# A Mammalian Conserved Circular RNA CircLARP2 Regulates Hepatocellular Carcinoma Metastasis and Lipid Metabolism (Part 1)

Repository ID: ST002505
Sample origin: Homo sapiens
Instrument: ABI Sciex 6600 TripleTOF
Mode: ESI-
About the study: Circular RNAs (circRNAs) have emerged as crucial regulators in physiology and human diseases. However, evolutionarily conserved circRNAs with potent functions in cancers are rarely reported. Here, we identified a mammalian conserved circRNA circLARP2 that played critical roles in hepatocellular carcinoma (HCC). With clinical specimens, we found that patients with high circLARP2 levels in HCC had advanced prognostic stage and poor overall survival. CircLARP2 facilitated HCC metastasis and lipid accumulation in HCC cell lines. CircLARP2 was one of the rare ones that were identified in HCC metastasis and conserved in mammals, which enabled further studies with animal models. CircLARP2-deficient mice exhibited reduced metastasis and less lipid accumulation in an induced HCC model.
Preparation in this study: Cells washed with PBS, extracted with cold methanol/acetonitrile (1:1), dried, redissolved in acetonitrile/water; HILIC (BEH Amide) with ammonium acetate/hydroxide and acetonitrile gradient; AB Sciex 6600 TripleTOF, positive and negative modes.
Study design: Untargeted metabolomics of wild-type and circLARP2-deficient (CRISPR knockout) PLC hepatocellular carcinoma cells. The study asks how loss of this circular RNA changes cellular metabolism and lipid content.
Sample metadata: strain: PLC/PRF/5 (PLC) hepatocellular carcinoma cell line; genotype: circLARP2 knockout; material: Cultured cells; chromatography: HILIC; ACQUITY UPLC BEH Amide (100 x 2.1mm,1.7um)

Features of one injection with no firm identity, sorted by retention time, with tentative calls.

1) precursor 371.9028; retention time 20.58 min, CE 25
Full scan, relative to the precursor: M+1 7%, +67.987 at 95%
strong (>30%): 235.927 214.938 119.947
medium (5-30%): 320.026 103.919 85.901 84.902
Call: Reads as inorganic or metal-containing ion. A better scan would help confirm this. Confidence 0.78.

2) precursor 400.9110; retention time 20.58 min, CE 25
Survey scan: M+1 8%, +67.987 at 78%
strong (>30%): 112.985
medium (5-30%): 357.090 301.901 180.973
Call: Likely salt cluster ion: C6O6F9NaK-. A better scan would help confirm this. Confidence 0.92.

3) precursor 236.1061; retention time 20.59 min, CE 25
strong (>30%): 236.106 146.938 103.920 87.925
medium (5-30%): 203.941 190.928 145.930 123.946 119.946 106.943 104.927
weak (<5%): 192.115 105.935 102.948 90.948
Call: Reads as inorganic or metal-containing ion. Confidence 0.80. The spectrum may be mixed.
